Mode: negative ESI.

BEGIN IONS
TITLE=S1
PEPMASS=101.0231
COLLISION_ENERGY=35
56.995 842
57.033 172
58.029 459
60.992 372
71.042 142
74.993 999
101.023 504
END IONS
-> Best ion formula, uncertain: C4H5O3-. The spectrum may be mixed. Eluted at 10.0 min.

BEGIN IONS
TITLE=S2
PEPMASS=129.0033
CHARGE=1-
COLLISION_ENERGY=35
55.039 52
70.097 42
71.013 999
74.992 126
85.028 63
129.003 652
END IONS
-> Formula: undetermined. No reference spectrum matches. Eluted at 10.2 min.

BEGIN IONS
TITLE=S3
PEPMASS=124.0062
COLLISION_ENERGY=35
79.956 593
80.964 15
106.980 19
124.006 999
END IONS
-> Reads as inorganic or metal-containing ion. Confidence 0.80. Eluted at 10.1 min.

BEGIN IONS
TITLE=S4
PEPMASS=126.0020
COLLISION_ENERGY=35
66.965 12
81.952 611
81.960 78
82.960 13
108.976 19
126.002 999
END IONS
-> Reads as inorganic or metal-containing ion. Confidence 0.80. Eluted at 10.1 min.

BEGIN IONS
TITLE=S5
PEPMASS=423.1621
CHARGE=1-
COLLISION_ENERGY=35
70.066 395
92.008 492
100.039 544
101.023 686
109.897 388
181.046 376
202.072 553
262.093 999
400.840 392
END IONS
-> Best ion formula, uncertain: C16H27N2O11-. Confidence 0.66. Eluted at 10.1 min.
Possible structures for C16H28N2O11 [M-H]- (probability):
  NAGOS-2, CC(=O)NC1C(O)OC(CO)C(OC2OC(CO)C(O)C(O)C2NC(C)=O)C1O, p=0.40
  CC(=O)NC1C(O)OC(COC2OC(CO)C(O)C(O)C2NC(C)=O)C(O)C1O, p=0.05
  GlcpNAc-(1->3)-GalpNAc, CC(=O)NC1C(OC2C(O)C(CO)OC(O)C2NC(C)=O)OC(CO)C(O)C1O, p=0.04
  not listed, p=0.51
Annotated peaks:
  70.066: C4H8N-
  100.039: C4H6NO2-
  101.023: C4H5O3-
  202.072: C11H10N2O2-•
  262.093: C13H14N2O4-•

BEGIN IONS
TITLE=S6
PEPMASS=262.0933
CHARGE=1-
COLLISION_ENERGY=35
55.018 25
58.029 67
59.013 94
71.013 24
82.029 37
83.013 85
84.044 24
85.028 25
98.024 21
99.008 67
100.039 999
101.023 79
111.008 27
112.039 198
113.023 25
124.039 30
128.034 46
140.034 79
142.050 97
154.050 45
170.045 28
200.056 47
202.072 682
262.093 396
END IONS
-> Best ion formula, uncertain: C10H16NO7-. Confidence 0.71. Eluted at 10.0 min.
Annotated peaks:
  58.029: C2H4NO-
  59.013: C2H3O2-
  83.013: C4H3O2-
  99.008: C4H3O3-
  100.039: C4H6NO2-
  101.023: C4H5O3-
  112.039: C5H6NO2-
  128.034: C5H6NO3-
  140.034: C6H6NO3-
  142.050: C6H8NO3-
  154.050: C7H8NO3-
  262.093: C10H16NO7- precursor

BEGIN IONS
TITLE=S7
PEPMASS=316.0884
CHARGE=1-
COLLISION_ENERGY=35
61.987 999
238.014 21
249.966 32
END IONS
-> Ranked ion formulas (unconfirmed): C9H18NO11- (score 0.65, explains 47%). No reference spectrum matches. Eluted at 10.2 min.

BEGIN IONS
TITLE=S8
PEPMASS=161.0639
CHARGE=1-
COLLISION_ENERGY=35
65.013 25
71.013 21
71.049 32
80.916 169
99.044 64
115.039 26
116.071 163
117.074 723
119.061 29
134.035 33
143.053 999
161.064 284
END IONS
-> Losses from the precursor: CO2 to 117.074. Fragments with one fitting formula: 99.044 C5H7O2-. Formula: undetermined. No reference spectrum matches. Eluted at 10.0 min.

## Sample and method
Mass spectrometer: Q Exactive
Material: standard mix of compounds in water
Run type: standard
Method: HILIC negative mode DDA
Sample: chromatography: HILIC; SeQuant ZIC- pHILIC (150 x 2.1mm,5um); sample source: Standards
Study: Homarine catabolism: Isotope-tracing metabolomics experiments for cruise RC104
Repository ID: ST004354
